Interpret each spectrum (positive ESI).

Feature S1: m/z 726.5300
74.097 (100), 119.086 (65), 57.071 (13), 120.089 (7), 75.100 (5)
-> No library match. Tentative formulas, best first: C44H72NO7+, score 0.73. The first would be C44H71NO7 as [M+H]+. Under C44H72NO7+: fragment formulas: 119.086 C9H11+, 74.097 C4H12N+, 57.071 C4H9+. It comes off at 667 s.

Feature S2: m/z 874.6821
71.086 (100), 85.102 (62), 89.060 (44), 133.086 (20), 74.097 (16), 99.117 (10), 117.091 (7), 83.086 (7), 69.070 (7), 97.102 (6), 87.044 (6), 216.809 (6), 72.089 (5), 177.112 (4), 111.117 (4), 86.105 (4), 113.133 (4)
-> Ion C45H96NO14+, likely [M+NH4]+ of C45H92O14; structure open. Likely class: Organooxygen compounds. It comes off at 667 s.
Peak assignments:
  69.070 = C5H9+
  71.086 = C5H11+
  83.086 = C6H11+
  85.102 = C6H13+
  87.044 = C4H7O2+
  89.060 = C4H9O2+
  97.102 = C7H13+
  99.117 = C7H15+
  111.117 = C8H15+
  113.133 = C8H17+
  117.091 = C6H13O2+
  177.112 = C8H17O4+

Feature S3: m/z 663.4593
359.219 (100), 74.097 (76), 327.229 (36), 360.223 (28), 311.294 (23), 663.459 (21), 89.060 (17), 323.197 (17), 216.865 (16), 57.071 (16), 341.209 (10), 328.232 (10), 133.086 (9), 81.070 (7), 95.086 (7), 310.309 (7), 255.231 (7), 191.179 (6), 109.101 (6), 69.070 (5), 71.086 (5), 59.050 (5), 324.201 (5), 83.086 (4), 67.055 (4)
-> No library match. Formula: undetermined. Low-mass fragments fit 109.101 C8H13+, 95.086 C7H11+, 81.070 C6H9+, 71.086 C5H11+, 69.070 C5H9+. It comes off at 668 s.

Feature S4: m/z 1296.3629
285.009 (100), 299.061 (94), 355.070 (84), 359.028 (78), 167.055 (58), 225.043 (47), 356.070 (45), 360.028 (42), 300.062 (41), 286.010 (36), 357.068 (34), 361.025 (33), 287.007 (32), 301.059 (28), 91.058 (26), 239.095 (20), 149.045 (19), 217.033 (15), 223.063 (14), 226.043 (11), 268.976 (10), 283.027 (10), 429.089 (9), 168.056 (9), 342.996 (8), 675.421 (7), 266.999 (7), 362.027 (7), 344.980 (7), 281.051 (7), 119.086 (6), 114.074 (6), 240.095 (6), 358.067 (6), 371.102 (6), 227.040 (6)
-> Likely siloxane background ion. It comes off at 668 s.

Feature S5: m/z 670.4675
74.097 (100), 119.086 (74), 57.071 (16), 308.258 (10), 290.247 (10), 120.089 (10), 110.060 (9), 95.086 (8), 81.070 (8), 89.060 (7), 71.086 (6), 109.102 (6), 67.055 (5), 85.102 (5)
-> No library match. Formula: undetermined. Low-mass fragments fit 119.086 C9H11+, 110.060 C6H8NO+, 109.102 C8H13+, 95.086 C7H11+, 89.060 C4H9O2+, 81.070 C6H9+. It comes off at 668 s.

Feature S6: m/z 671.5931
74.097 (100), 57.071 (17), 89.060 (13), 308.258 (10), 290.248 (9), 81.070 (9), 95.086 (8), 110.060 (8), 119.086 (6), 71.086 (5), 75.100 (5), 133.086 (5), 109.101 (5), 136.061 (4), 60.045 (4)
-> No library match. Tentative formulas, best first: C39H79N2O6+, score 0.40. Low-mass fragments fit 119.086 C9H11+, 110.060 C6H8NO+, 95.086 C7H11+, 89.060 C4H9O2+, 81.070 C6H9+, 74.097 C4H12N+. It comes off at 669 s.

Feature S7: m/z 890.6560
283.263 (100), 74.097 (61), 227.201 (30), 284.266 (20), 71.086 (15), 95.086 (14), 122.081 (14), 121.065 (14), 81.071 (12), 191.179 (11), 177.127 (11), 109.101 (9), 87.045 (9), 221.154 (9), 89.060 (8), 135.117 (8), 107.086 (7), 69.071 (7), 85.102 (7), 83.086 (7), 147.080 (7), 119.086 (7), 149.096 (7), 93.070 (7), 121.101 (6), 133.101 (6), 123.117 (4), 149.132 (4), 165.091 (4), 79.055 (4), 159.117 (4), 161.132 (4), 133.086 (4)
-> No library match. Formula: undetermined. Low-mass fragments fit 149.096 C10H13O+, 147.080 C10H11O+, 122.081 C4H12NO3+, 121.065 C8H9O+, 119.086 C9H11+, 109.101 C8H13+, 107.086 C8H11+, 95.086 C7H11+, 93.070 C7H9+, 89.060 C4H9O2+, 87.045 C4H7O2+, 85.102 C6H13+, 83.086 C6H11+, 74.097 C4H12N+, 71.086 C5H11+. It comes off at 669 s.

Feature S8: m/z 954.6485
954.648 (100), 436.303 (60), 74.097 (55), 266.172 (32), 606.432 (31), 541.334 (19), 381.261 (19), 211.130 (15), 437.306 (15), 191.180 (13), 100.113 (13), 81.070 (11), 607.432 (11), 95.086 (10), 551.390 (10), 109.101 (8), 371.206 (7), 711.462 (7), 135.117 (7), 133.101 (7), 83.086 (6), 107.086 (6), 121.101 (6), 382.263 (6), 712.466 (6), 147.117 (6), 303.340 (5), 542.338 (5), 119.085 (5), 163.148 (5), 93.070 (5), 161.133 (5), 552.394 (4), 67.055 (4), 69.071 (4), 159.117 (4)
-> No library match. Formula: undetermined. Low-mass fragments fit 163.148 C12H19+, 161.133 C12H17+, 119.085 C9H11+, 109.101 C8H13+, 107.086 C8H11+, 100.113 C6H14N+, 95.086 C7H11+, 93.070 C7H9+, 83.086 C6H11+, 81.070 C6H9+, 74.097 C4H12N+, 67.055 C5H7+. It comes off at 670 s.

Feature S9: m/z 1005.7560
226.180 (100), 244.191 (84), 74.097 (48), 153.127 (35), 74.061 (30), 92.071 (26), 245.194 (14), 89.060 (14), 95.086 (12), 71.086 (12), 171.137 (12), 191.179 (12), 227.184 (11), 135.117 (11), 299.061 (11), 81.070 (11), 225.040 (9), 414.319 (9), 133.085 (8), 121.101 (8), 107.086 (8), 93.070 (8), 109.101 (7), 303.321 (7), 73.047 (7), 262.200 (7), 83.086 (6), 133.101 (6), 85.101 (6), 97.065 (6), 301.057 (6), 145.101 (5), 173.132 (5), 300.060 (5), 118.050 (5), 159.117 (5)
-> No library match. Formula: undetermined. Low-mass fragments fit 153.127 C10H17O+, 118.050 C4H8NO3+, 109.101 C8H13+, 107.086 C8H11+, 97.065 C6H9O+, 95.086 C7H11+, 93.070 C7H9+, 92.071 C3H10NO2+, 89.060 C4H9O2+, 85.101 C6H13+, 83.086 C6H11+, 74.061 C3H8NO+, 71.086 C5H11+. It comes off at 670 s.

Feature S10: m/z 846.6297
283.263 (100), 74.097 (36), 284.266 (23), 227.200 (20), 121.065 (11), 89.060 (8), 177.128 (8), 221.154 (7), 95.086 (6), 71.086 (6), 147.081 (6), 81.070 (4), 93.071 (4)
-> The ion is C46H88NO12+. This scan alone may not settle the call. It comes off at 670 s.
Peak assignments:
  71.086 = C5H11+
  81.070 = C6H9+
  93.071 = C7H9+
  95.086 = C7H11+
  121.065 = C8H9O+
  147.081 = C10H11O+
  177.128 = C12H17O+
  221.154 = C14H21O2+
  227.200 = C14H27O2+
  283.263 = C18H35O2+

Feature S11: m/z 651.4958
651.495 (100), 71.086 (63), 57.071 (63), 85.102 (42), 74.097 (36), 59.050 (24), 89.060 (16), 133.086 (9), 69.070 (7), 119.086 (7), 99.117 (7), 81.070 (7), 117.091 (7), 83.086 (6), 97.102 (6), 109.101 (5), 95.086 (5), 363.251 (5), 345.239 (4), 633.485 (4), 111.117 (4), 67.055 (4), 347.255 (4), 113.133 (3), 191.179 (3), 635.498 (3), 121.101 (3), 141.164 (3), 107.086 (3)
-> Best ion formula, uncertain: C40H68NaO5+. It comes off at 671 s.
Peak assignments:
  57.071 = C4H9+
  59.050 = C3H7O+
  67.055 = C5H7+
  69.070 = C5H9+
  71.086 = C5H11+
  81.070 = C6H9+
  83.086 = C6H11+
  85.102 = C6H13+
  95.086 = C7H11+
  97.102 = C7H13+
  99.117 = C7H15+
  107.086 = C8H11+
  109.101 = C8H13+
  111.117 = C8H15+
  113.133 = C8H17+
  117.091 = C6H13O2+
  119.086 = C9H11+
  141.164 = C10H21+
  191.179 = C14H23+
  345.239 = C20H34NaO3+
  347.255 = C20H36NaO3+
  363.251 = C20H36NaO4+
  633.485 = C40H66NaO4+
  651.495 = C40H68NaO5+ precursor

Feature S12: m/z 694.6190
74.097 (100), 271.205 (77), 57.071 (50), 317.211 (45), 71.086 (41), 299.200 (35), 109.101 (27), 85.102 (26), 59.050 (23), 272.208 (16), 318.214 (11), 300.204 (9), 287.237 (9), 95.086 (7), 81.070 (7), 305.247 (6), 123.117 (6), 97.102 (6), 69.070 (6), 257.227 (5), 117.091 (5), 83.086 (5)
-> Best ion formula, uncertain: C39H84NO8+. This scan alone may not settle the call. It comes off at 672 s.
Peak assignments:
  57.071 = C4H9+
  59.050 = C3H7O+
  69.070 = C5H9+
  71.086 = C5H11+
  81.070 = C6H9+
  83.086 = C6H11+
  85.102 = C6H13+
  95.086 = C7H11+
  97.102 = C7H13+
  109.101 = C8H13+
  117.091 = C6H13O2+
  257.227 = C19H29+
  271.205 = C19H27O+
  287.237 = C20H31O+
  305.247 = C20H33O2+

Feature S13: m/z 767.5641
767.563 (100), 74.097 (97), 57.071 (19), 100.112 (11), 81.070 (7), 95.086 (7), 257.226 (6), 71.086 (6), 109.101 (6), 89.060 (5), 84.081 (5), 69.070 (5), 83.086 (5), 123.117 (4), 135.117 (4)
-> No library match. Formula: undetermined. Low-mass fragments fit 109.101 C8H13+, 100.112 C6H14N+, 95.086 C7H11+, 89.060 C4H9O2+, 84.081 C5H10N+, 81.070 C6H9+, 74.097 C4H12N+, 71.086 C5H11+. It comes off at 672 s.

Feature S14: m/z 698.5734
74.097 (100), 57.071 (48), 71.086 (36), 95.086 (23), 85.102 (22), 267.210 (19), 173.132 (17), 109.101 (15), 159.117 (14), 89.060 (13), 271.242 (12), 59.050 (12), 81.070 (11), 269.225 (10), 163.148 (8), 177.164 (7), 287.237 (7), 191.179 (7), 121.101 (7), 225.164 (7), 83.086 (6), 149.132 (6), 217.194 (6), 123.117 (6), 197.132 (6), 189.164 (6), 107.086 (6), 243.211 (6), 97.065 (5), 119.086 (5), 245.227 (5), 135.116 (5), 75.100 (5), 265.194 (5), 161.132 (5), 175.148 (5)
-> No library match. Formula: undetermined. Low-mass fragments fit 173.132 C13H17+, 163.148 C12H19+, 161.132 C12H17+, 149.132 C11H17+, 119.086 C9H11+, 109.101 C8H13+, 107.086 C8H11+, 97.065 C6H9O+, 95.086 C7H11+, 89.060 C4H9O2+, 85.102 C6H13+, 83.086 C6H11+, 81.070 C6H9+, 74.097 C4H12N+. It comes off at 673 s.

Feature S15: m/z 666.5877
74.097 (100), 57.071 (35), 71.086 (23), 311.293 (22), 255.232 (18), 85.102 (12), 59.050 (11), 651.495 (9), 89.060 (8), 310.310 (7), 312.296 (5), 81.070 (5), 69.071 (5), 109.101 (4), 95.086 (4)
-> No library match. Formula: undetermined. Low-mass fragments fit 89.060 C4H9O2+, 85.102 C6H13+, 81.070 C6H9+. It comes off at 674 s.

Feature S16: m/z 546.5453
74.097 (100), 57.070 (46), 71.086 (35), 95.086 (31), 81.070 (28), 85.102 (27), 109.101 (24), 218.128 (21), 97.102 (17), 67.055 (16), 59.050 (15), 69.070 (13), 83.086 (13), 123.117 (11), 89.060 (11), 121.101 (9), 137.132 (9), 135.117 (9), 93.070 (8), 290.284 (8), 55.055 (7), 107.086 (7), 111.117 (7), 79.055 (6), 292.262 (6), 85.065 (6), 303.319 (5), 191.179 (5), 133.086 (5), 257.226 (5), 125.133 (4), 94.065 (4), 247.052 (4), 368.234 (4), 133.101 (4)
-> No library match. Formula: undetermined. Low-mass fragments fit 111.117 C8H15+, 109.101 C8H13+, 107.086 C8H11+, 97.102 C7H13+, 95.086 C7H11+, 93.070 C7H9+, 89.060 C4H9O2+, 85.065 C5H9O+, 83.086 C6H11+, 81.070 C6H9+, 79.055 C6H7+, 74.097 C4H12N+, 71.086 C5H11+, 69.070 C5H9+, 59.050 C3H7O+. It comes off at 674 s.

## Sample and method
Source given for the study: environmental samples
MS platform: Q Exactive HF
Preparation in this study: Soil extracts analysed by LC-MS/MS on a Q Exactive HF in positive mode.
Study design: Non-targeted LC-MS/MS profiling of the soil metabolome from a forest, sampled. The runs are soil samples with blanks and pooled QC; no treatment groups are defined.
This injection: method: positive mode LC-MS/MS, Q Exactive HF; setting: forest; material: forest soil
Dataset: Tuebingen Forest Soil Meta-Metabolome
